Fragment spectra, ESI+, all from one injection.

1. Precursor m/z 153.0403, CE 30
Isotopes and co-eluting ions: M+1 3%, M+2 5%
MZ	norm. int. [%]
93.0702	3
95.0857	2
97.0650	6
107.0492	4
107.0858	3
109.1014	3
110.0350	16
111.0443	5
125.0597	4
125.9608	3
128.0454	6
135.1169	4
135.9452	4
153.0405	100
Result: Ion formula probably C5H5N4O2+. Eluted at 2.8 min.

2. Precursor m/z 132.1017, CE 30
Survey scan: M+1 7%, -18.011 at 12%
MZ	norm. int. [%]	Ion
69.0704	6	C5H9+ loss of CH5NO2
72.9376	6
84.0448	2
85.0481	2
86.0604	1
86.0968	100	C5H12N+ loss of CH2O2
87.1000	4
90.0553	2
90.9480	3
113.9637	4
132.1017	5	C6H14NO2+ precursor
Result: [M+H]+ of C6H13NO2; a weak lead is Isoleucine, CCC(C)C(N)C(=O)O or something close to it. Confidence 0.61. Eluted at 2.8 min.
Possible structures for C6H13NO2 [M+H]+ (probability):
Isoleucine, CCC(C)C(N)C(=O)O (0.61)
Leucine, CC(C)CC(N)C(=O)O (0.06)
something else (0.33)

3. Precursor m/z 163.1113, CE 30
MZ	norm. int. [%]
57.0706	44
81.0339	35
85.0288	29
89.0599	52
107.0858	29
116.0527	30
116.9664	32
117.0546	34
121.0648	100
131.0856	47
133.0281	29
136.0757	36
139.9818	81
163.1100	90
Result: Neutral losses: CH4O to 131.0856, C3H6 to 121.0648. Low-mass fragments fit 131.0856 C10H11+, 121.0648 C8H9O+, 107.0858 C8H11+, 81.0339 C5H5O+, 57.0706 C4H9+. The spectrum may be mixed. Eluted at 2.8 min.

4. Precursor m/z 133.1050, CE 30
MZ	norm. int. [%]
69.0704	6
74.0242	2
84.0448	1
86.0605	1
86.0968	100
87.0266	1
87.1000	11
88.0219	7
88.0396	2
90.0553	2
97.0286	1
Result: [M+H]+ of C6H13NO2; a weak lead is Leucine, CC(C)CC(N)C(=O)O or something close to it. Likely class: Carboxylic acids and derivatives. What was isolated is the M+1 isotope of that ion. Confidence 0.60. The spectrum may be mixed. Eluted at 2.8 min.

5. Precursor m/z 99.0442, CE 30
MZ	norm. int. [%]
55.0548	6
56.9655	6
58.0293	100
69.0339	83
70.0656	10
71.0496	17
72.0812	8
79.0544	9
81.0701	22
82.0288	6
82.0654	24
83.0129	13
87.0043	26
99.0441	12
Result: Neutral losses: CH2O to 69.0339. Low-mass fragments fit 83.0129 C4H3O2+, 71.0496 C4H7O+, 69.0339 C4H5O+, 58.0293 C2H4NO+, 55.0548 C4H7+. The spectrum may be mixed. Eluted at 2.8 min.

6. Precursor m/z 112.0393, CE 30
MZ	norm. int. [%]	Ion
55.0550	29
56.0502	11	C3H6N+ loss of C2O2
67.0548	12
68.0500	29	C4H6N+ loss of CO2
69.0704	71
70.0293	100	C3H4NO+ loss of C2H2O
70.0657	22
83.0607	11
84.0448	16	C4H6NO+ loss of CO
84.0812	14
95.0242	16
96.0083	60	C4H2NO2+ loss of CH4
97.0098	11
112.0394	45	C5H6NO2+ precursor
Result: C5H6NO2+; most likely C5H5NO2 as [M+H]+. No structure assigned. Confidence 0.75. The spectrum may be mixed. Eluted at 2.8 min.

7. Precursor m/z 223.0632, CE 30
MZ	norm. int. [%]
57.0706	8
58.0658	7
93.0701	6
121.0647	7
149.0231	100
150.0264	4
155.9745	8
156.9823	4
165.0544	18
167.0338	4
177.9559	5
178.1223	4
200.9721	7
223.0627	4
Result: Low-mass fragments fit 121.0647 C8H9O+, 93.0701 C7H9+, 58.0658 C3H8N+, 57.0706 C4H9+. The spectrum may be mixed. Eluted at 2.8 min.

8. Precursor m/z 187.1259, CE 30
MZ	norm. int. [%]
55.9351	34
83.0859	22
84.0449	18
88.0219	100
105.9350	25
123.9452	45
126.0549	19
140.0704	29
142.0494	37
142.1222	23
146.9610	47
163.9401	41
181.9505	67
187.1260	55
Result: Ion formula probably C9H19N2S+. This spectrum alone may not be enough to confirm it. Some main peaks are unassigned, so the spectrum may be mixed. The spectrum may be mixed. Eluted at 2.9 min.

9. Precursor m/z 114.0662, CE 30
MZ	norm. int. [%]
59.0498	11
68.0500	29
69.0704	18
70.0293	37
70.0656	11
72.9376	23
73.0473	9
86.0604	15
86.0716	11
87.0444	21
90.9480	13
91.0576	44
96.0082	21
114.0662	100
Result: Ion formula probably C4H8N3O+. This spectrum alone may not be enough to confirm it. The spectrum may be mixed. Eluted at 2.9 min.

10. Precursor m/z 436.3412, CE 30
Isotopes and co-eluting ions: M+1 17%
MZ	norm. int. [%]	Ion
57.0705	11	C4H9+
71.0860	11	C5H11+
106.9548	7
149.0230	100	C8H5O3+
167.0338	15	C8H7O4+
244.7701	7
429.2692	7
Result: C26H46NO4+; most likely C26H42O4 as [M+NH4]+. No structure assigned. Confidence 0.92. Eluted at 2.9 min.
Possible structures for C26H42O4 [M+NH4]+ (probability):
Dinonyl phthalate, CCCCCCCCCOC(=O)c1ccccc1C(=O)OCCCCCCCCC (0.11)
Octyl decyl phthalate, CCCCCCCCCCOC(=O)c1ccccc1C(=O)OCCCCCCCC (0.05)
1-O-heptyl 2-O-undecyl benzene-1,2-dicarboxylate, CCCCCCCCCCCOC(=O)c1ccccc1C(=O)OCCCCCCC (0.04)
bis(2-ethylheptyl) benzene-1,2-dicarboxylate, CCCCCC(CC)COC(=O)c1ccccc1C(=O)OCC(CC)CCCCC (0.03)
something else (0.77)

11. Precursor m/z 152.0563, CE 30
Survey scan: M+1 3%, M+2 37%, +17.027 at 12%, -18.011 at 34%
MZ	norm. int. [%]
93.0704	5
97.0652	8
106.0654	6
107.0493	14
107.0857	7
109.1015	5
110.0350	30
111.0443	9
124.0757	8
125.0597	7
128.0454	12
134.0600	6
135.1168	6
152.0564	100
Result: Ion formula probably C5H6N5O+. A better scan would help confirm this. Eluted at 2.9 min.

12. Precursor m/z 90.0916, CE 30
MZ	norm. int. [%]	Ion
55.0549	1
56.9655	16
57.0580	1
61.0291	6
70.0656	6
72.0449	7
72.0813	100	C4H10N+ loss of H2O
72.9376	2
73.0478	1
73.0846	2
79.0181	3
87.0045	3
88.0234	3
90.0917	65	C4H12NO+ precursor
Result: [M+H]+ of C4H11NO; best candidate, uncertain: Dimethylethanolamine, CN(C)CCO. Confidence 0.57. The spectrum may be mixed. Eluted at 2.9 min.
Possible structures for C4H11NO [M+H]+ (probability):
Dimethylethanolamine, CN(C)CCO (0.57)
something else (0.43)

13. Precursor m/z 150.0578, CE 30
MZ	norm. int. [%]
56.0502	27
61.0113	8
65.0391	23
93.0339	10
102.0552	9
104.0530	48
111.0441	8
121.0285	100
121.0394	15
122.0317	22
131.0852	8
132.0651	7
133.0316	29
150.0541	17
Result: Neutral losses: CH2O2 to 104.0530. Low-mass fragments fit 102.0552 C4H8NO2+. The spectrum may be mixed. Eluted at 2.9 min.

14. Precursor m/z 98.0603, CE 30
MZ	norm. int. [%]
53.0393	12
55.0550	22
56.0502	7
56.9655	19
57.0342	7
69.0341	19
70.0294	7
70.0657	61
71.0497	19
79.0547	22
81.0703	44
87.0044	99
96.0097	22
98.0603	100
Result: Ion formula probably C5H8NO+. This spectrum alone may not be enough to confirm it. The spectrum may be mixed. Eluted at 2.9 min.

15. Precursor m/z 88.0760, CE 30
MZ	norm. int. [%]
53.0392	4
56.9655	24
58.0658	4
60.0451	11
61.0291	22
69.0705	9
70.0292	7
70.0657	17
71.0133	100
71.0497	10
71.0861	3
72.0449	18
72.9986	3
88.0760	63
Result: Ion formula probably C4H10NO+. The spectrum may be mixed. Eluted at 2.9 min.

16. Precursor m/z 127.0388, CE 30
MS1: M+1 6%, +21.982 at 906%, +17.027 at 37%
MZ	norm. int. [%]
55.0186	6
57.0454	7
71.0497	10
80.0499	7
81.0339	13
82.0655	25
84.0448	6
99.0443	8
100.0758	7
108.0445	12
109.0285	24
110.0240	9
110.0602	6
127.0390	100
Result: Composition C6H7O3+; not identified further. Eluted at 2.9 min.

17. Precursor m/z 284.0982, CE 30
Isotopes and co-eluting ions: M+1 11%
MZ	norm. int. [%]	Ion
152.0564	100	C5H6N5O+
153.0594	2
Result: [M+H]+ of C10H13N5O5; a weak lead is Guanosine, Nc1nc2c(ncn2C2OC(CO)C(O)C2O)c(=O)[nH]1 or something close to it. Confidence 0.51. Eluted at 2.9 min.
Possible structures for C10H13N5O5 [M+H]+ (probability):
Guanosine, Nc1nc2c(ncn2C2OC(CO)C(O)C2O)c(=O)[nH]1 (0.17)
Nc1c2ncn(C3OC(CO)C(O)C3O)c2nc[n+]1[O-] (0.05)
Crotonoside, Nc1nc(O)nc2c1ncn2C1OC(CO)C(O)C1O (0.03)
something else (0.75)

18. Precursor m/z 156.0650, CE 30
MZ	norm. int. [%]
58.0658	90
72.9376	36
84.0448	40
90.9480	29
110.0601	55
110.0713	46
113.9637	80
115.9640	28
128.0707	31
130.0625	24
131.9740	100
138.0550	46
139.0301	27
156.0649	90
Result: Ion formula probably C7H10NO3+. This spectrum alone may not be enough to confirm it. The spectrum may be mixed. Eluted at 2.9 min.

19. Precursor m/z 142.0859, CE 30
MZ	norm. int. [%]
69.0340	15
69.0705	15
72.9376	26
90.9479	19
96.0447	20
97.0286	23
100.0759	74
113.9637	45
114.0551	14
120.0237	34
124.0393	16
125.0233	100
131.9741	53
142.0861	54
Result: Composition C7H12NO2+; not identified further. The spectrum may be mixed. Eluted at 2.9 min.

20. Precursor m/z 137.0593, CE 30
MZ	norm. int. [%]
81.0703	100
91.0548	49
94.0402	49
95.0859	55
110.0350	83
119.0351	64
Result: C8H9O2+; most likely C8H8O2 as [M+H]+. No structure assigned. The spectrum may be mixed. Eluted at 2.9 min.

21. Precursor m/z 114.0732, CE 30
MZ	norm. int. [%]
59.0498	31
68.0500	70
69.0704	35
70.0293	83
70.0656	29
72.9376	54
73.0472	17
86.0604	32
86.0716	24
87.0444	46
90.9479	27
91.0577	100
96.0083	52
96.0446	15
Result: Unassigned. The spectrum may be mixed. Eluted at 2.9 min.

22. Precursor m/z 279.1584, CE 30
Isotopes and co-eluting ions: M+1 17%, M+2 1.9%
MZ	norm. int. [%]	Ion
57.0706	27	C4H9+
149.0231	100	C8H5O3+
150.0264	5
167.0334	2
Result: [M+H]+ of C16H22O4; a weak lead is Dibutyl phthalate, CCCCOC(=O)c1ccccc1C(=O)OCCCC or something close to it. Likely class: Benzene and substituted derivatives. Confidence 0.55. Eluted at 2.9 min.
Possible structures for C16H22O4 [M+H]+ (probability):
Dibutyl phthalate, CCCCOC(=O)c1ccccc1C(=O)OCCCC (0.55)
Diisobutyl phthalate, CC(C)COC(=O)c1ccccc1C(=O)OCC(C)C (0.11)
something else (0.34)

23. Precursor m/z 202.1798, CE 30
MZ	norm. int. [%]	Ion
62.0606	8	C2H8NO+
72.0449	6	C3H6NO+
84.0448	26	C4H6NO+
86.0968	6	C5H12N+
100.1124	6	C6H14N+
102.0916	25	C5H12NO+
110.0601	7
128.0707	9
138.0551	10
156.0380	10
156.0651	11
178.9570	7
184.1328	6
202.1799	100	C11H24NO2+ precursor
Result: Ion formula probably C11H24NO2+. Confidence 0.78. The spectrum may be mixed. Eluted at 2.9 min.

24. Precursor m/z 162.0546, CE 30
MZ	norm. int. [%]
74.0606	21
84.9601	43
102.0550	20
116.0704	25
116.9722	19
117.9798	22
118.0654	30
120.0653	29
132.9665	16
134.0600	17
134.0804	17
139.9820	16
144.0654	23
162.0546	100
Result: Neutral losses: CO to 134.0600, CO2 to 118.0654. Low-mass fragments fit 118.0654 C8H8N+, 74.0606 C3H8NO+. The spectrum may be mixed. Eluted at 2.9 min.

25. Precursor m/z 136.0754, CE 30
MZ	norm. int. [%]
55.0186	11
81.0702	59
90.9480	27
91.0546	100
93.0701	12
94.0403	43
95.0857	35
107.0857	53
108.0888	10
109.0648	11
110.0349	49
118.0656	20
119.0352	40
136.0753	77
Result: Composition C8H10NO+; not identified further. Possibly formed in the source. The spectrum may be mixed. Eluted at 2.9 min.

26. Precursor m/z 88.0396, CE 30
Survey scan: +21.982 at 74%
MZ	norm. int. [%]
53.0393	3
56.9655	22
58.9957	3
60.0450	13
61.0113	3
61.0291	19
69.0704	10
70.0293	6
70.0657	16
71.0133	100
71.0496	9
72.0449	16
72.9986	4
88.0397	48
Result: Neutral losses: NH3 to 71.0133, HCN to 61.0291, CO to 60.0450. Formula candidates: C3H6NO2+ 0.76. Under C3H6NO2+: fragments: 71.0133 C3H3O2+, 70.0293 C3H4NO+, 61.0291 C2H5O2+, 60.0450 C2H6NO+. Eluted at 2.9 min.

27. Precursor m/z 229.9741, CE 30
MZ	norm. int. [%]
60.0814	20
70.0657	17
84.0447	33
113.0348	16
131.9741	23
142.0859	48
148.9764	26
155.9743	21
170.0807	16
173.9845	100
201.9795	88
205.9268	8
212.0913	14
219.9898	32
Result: Probably not a sample metabolite as such: iron adduct ion, FeC6H8NO5+. Confidence 0.73. Eluted at 2.9 min.

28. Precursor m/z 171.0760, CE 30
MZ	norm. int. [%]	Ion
55.0549	4	C4H7+
72.0449	37	C3H6NO+ loss of C4H5NO2
83.0859	10	C6H11+ loss of CN2O3
84.0448	62	C4H6NO+ loss of C3H5NO2
89.0713	83	C3H9N2O+ loss of C4H2O2
107.9503	4
125.9608	9
126.0546	4
126.0913	5
130.0497	100	C5H8NO3+ loss of C2H3N
130.9663	8
146.9611	5
148.9767	46
171.0763	4	C7H11N2O3+ precursor
Result: [M+H-H2O]+ of C7H12N2O4; best candidate, uncertain: Aceglutamide, CC(=O)NC(CCC(N)=O)C(=O)O. Confidence 0.55. The spectrum may be mixed. Eluted at 2.9 min.
Possible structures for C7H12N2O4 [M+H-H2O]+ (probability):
Aceglutamide, CC(=O)NC(CCC(N)=O)C(=O)O (0.55)
something else (0.45)

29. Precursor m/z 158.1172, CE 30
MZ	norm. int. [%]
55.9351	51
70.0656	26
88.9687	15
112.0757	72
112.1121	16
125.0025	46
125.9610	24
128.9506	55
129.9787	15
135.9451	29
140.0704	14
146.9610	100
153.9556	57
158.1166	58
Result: C8H16NO2+; most likely C8H15NO2 as [M+H]+. No structure assigned. Some main peaks are unassigned, so the spectrum may be mixed. The spectrum may be mixed. Eluted at 2.9 min.

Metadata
Organism: Mus musculus
MS platform: Thermo Q Exactive Orbitrap
Time: day 21 after surgery
Strain: C57BL/6
Method: positive mode
Material: kidney
Treatment: unilateral ischemia-reperfusion (UIR)
Dataset: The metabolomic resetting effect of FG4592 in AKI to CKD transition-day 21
